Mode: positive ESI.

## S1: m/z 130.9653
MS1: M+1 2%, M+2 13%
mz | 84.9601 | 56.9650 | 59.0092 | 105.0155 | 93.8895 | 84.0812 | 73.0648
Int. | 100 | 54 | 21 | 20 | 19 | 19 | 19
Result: Likely inorganic or metal-containing ion. RT 0.6 min. CE 35.

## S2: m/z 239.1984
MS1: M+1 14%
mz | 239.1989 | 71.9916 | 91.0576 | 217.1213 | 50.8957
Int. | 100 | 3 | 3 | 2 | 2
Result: Likely siloxane background ion. A better scan would help confirm this. RT 0.6 min. CE 35.

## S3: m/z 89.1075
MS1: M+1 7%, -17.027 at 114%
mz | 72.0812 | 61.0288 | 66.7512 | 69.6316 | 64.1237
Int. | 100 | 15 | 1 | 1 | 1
assignment | C4H10N+ (NH3 lost) | - | - | - | -
Result: [M+H]+ of C4H12N2: Putrescine, NCCCCN. Class: Organonitrogen compounds. RT 0.6 min. CE 35.
Structure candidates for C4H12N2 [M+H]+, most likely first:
Putrescine, NCCCCN 93%
other 7%

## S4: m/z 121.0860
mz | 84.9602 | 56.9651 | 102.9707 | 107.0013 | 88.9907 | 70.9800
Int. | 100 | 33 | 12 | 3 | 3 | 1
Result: Best ion formula, uncertain: C5H13O3+. This ion alone may not settle the call. Some main peaks are unassigned, so the spectrum may be mixed. The spectrum may be mixed. RT 0.5 min. CE 35.

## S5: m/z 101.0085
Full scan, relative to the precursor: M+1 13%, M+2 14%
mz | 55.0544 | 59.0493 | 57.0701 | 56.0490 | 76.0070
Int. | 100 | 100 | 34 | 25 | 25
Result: No confident formula. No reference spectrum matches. RT 0.6 min. CE 35.

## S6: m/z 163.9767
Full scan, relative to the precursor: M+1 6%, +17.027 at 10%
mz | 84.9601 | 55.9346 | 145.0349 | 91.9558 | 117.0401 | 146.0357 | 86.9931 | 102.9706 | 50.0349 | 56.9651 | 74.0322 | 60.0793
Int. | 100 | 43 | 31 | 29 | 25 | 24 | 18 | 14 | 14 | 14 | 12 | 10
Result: Likely inorganic or metal-containing ion. RT 0.5 min. CE 35.

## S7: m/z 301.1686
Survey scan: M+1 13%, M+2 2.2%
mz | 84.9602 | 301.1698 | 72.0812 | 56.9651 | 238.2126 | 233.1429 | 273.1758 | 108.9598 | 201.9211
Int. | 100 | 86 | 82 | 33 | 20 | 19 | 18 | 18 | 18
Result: Mass differences fit CO to 273.1758. Fragments with one fitting formula: 72.0812 C4H10N+. No confident formula. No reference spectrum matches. RT 0.6 min. CE 35.

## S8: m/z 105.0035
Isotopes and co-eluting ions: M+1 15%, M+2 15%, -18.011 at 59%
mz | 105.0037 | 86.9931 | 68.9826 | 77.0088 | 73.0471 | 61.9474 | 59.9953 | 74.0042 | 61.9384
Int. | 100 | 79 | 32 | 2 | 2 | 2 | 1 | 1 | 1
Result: Likely magnesium adduct ion: MgCH5O4+. RT 0.6 min. CE 35.

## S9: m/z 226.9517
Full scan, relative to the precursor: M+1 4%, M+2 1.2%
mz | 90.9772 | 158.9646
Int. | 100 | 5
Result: Likely salt cluster ion: C3H3O6Na4+. RT 0.6 min. CE 35.

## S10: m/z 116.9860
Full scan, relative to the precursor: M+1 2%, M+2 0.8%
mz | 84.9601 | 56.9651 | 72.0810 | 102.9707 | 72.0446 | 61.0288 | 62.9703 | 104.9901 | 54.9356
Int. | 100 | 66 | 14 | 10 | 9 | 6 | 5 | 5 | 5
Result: Likely inorganic or metal-containing ion. RT 0.5 min. CE 35.

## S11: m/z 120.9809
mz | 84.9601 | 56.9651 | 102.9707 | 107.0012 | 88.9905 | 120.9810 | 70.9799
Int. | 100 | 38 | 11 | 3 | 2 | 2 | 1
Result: Likely inorganic or metal-containing ion. The spectrum may be mixed. RT 0.6 min. CE 35.

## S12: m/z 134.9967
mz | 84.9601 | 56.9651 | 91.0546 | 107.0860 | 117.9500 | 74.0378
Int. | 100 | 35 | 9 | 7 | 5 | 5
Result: Likely calcium adduct ion: CaC2H7O4+. The spectrum may be mixed. RT 0.6 min. CE 35.

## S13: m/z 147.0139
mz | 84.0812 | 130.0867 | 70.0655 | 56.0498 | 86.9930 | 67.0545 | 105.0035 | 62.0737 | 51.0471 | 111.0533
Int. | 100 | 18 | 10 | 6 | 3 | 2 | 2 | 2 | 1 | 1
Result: No confident formula. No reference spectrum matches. The spectrum may be mixed. RT 0.6 min. CE 35.

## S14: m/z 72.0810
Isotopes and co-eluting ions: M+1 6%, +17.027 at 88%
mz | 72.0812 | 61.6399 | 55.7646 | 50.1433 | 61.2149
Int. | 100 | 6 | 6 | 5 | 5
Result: Best ion formula, uncertain: C4H10N+. This ion alone may not settle the call. RT 0.6 min. CE 35.

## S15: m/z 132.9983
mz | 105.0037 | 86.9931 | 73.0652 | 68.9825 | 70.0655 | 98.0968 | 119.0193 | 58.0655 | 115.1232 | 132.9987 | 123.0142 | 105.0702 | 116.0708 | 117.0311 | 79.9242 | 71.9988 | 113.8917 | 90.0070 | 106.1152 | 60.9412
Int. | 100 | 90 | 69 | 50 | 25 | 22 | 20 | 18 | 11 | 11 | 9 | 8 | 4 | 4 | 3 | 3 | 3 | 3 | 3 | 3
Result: Likely magnesium adduct ion: MgC2H5O5+. The spectrum may be mixed. RT 0.6 min. CE 35.

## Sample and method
Organism: Vibrio cholerae
MS platform: Thermo Fusion Orbitrap
Study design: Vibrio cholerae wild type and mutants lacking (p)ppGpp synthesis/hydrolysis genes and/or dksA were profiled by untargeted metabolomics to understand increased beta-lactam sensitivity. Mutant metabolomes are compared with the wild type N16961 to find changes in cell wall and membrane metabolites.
Method: rp pos
Strain: N16961 background
Material: bacterial cells
Run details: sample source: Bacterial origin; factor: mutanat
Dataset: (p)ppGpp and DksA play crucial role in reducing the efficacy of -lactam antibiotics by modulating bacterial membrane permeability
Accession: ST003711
